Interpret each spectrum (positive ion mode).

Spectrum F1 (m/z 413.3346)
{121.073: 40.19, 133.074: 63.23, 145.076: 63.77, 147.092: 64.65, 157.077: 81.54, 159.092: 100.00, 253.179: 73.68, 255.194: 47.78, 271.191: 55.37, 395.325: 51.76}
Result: Small ions: 147.092 C9H11N2+, 145.076 C9H9N2+. Formula: undetermined. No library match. Observed at 4.3 min.

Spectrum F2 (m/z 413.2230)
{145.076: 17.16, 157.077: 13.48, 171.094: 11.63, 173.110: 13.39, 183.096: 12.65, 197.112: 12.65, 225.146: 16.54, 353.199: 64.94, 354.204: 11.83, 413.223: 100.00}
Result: Small ions: 145.076 C9H9N2+. Formula: undetermined. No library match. Observed at 5.3 min.

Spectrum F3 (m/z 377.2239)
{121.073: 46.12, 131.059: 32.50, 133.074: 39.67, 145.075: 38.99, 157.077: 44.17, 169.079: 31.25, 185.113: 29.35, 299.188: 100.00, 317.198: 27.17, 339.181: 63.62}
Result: Formula: undetermined. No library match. Observed at 4.5 min.

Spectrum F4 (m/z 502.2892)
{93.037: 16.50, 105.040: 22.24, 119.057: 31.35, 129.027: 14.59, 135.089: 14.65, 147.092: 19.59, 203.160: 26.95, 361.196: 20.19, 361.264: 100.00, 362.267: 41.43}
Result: Small ions: 147.092 C9H11N2+. Formula: undetermined. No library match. Observed at 5.0 min.

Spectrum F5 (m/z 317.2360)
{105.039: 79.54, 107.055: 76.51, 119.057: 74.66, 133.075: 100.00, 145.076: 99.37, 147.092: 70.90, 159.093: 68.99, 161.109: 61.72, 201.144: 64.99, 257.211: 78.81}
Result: Formula: undetermined. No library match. Observed at 6.3 min.

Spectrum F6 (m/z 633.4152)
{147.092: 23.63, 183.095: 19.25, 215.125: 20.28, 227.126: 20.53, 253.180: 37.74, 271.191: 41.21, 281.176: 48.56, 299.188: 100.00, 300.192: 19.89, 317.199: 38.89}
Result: Ion formula probably C40H57O6+. This ion alone may not settle the call. Much of the strong signal is not assigned to this ion. Observed at 4.5 min.

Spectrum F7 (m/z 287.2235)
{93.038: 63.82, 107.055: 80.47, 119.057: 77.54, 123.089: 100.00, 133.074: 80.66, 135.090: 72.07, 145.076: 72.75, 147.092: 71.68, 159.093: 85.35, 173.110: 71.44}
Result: Small ions: 147.092 C9H11N2+, 145.076 C9H9N2+. Formula: undetermined. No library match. Observed at 5.1 min.

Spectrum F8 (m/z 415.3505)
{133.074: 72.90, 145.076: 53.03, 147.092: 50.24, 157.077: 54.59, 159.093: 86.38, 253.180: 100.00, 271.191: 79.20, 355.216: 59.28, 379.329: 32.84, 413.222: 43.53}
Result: Neutral losses: 2 H2O to 379.329. Small ions: 147.092 C9H11N2+, 145.076 C9H9N2+. Formula: undetermined. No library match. Observed at 5.5 min.

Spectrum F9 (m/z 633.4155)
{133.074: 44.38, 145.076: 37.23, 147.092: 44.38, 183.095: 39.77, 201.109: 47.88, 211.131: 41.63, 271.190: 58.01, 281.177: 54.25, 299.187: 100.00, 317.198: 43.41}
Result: Ion formula C40H57O6+; adduct and structure open. This ion alone may not settle the call. Much of the strong signal is not assigned to this ion. Observed at 6.5 min.

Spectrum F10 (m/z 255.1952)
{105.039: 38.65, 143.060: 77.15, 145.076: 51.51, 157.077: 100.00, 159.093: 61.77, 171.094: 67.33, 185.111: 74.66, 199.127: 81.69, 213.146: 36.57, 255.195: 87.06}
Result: Formula: undetermined. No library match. Observed at 6.6 min.

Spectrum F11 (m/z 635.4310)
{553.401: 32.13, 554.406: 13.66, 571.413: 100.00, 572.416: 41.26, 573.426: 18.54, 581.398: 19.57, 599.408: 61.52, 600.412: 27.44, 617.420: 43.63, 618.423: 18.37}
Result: Neutral losses: H2O to 617.420, 2 H2O to 599.408, 3 H2O to 581.398, CH2O2 + H2O to 571.413. Formula: undetermined. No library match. Observed at 7.0 min.

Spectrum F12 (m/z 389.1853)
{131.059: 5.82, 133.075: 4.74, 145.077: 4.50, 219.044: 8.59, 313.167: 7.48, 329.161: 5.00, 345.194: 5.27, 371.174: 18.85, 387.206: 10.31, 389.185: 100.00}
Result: Neutral losses: H2O to 371.174, CO2 to 345.194. Formula: undetermined. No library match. Observed at 4.6 min.

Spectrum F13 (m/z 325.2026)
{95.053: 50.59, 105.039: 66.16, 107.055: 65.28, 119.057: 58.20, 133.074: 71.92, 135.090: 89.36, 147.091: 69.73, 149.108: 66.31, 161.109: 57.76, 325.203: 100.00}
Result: Small ions: 147.091 C9H11N2+. Formula: undetermined. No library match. Observed at 5.0 min.

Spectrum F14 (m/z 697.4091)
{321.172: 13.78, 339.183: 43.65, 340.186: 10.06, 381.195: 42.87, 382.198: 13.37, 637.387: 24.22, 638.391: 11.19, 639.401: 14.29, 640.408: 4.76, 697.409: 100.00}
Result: Ion formula probably C42H58NaO7+. This ion alone may not settle the call. Observed at 6.9 min.

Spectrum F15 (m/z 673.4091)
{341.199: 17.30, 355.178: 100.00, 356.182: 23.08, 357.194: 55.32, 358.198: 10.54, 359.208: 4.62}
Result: Ion formula probably C40H58NaO7+. This ion alone may not settle the call. Observed at 4.8 min.

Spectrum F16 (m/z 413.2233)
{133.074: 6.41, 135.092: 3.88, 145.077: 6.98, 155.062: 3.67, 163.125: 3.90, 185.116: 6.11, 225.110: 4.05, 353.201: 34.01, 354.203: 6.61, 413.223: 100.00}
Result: Neutral losses: C2H4O2 to 353.201. Small ions: 135.092 C8H11N2+. Formula: undetermined. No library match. Observed at 6.0 min.

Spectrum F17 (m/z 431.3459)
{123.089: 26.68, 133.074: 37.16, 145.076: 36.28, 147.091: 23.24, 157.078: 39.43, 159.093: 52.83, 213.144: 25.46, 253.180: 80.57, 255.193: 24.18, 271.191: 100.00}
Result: Small ions: 147.091 C9H11N2+, 145.076 C9H9N2+. Formula: undetermined. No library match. Observed at 4.3 min.

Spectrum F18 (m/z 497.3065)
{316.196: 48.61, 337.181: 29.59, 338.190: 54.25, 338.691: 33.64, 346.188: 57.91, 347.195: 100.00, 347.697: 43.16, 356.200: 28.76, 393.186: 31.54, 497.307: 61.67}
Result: Formula: undetermined. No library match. Observed at 5.6 min.

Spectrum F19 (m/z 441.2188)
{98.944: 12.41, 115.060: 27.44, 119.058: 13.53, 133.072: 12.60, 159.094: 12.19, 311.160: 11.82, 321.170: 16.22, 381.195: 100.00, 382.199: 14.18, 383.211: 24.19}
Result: Formula: undetermined. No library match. Observed at 5.9 min.

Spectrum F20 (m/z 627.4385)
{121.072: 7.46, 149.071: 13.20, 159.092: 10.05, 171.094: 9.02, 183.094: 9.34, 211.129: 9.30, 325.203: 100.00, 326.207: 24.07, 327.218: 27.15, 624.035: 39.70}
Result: Small ions: 159.092 C10H11N2+, 149.071 C8H9N2O+. Formula: undetermined. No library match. Observed at 6.8 min.

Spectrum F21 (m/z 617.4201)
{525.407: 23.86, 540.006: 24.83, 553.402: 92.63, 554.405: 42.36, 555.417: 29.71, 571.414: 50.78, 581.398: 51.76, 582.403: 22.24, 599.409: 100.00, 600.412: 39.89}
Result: Neutral losses: H2O to 599.409, 2 H2O to 581.398, CH2O2 to 571.414, CH2O2 + H2O to 553.402. Formula: undetermined. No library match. Observed at 5.8 min.

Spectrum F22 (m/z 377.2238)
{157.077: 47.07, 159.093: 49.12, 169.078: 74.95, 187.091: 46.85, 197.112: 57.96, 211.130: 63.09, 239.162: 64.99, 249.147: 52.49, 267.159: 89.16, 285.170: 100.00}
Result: Formula: undetermined. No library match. Observed at 5.3 min.

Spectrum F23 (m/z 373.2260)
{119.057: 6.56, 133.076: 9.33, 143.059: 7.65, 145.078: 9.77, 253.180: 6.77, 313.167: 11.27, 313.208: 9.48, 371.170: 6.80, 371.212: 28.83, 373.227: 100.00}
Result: Small ions: 133.076 C8H9N2+. Formula: undetermined. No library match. Observed at 4.9 min.

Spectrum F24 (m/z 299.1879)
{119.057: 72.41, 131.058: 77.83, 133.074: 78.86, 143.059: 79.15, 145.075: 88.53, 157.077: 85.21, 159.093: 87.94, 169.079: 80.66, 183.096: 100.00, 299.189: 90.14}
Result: Formula: undetermined. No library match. Observed at 6.2 min.

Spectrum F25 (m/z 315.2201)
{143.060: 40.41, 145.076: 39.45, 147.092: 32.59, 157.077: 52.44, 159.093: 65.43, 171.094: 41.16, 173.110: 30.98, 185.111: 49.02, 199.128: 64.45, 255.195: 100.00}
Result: Formula: undetermined. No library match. Observed at 6.6 min.

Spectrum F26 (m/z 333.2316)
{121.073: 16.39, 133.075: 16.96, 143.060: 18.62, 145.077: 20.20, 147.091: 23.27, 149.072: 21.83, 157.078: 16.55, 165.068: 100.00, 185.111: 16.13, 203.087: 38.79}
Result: Small ions: 145.077 C9H9N2+, 143.060 C9H7N2+. Formula: undetermined. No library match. Observed at 4.9 min.

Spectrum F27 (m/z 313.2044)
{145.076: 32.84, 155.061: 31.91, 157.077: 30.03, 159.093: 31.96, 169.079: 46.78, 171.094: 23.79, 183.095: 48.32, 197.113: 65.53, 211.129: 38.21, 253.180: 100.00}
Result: Formula: undetermined. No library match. Observed at 6.2 min.

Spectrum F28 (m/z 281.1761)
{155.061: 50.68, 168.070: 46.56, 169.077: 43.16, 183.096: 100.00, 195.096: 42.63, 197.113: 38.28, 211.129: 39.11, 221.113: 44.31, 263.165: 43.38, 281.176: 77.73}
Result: Neutral losses: H2O to 263.165. Small ions: 155.061 C10H7N2+. Formula: undetermined. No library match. Observed at 6.2 min.

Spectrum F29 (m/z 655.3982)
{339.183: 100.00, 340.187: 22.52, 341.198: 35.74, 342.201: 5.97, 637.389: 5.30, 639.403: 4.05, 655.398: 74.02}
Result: Ion formula C40H56NaO6+; adduct and structure open. Observed at 5.8 min.

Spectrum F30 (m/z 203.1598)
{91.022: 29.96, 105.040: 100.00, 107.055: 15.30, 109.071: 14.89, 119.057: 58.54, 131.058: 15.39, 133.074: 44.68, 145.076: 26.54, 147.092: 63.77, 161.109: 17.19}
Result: Formula: undetermined. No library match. Observed at 5.3 min.

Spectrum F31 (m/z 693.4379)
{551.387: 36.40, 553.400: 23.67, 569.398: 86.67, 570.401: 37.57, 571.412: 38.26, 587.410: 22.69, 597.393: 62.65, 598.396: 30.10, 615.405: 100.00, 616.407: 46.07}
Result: Ion formula probably C42H61O8+. Observed at 6.7 min.

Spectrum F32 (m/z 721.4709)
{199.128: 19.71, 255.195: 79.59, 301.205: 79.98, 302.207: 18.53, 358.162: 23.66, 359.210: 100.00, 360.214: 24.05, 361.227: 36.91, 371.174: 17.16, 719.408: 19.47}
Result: Formula: undetermined. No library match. Observed at 6.0 min.

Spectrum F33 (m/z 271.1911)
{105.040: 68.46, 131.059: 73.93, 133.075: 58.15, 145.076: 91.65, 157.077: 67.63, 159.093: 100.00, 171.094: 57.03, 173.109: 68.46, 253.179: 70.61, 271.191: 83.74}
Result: Neutral losses: H2O to 253.179. Small ions: 145.076 C9H9N2+. Formula: undetermined. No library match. Observed at 6.2 min.

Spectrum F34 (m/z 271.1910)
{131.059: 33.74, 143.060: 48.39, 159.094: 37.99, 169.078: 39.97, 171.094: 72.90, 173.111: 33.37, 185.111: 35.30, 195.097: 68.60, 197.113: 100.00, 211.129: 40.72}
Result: Small ions: 143.060 C9H7N2+. Formula: undetermined. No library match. Observed at 4.6 min.

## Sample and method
Sample origin: Lobophytum sp.
MS platform: maXis
Study design: Extracts of soft corals of the genus Lobophytum collected at Sabang Island were profiled by LC-MS/MS for diterpenes (cembranoids) and analysed by molecular networking.
Material: soft coral extract
Study: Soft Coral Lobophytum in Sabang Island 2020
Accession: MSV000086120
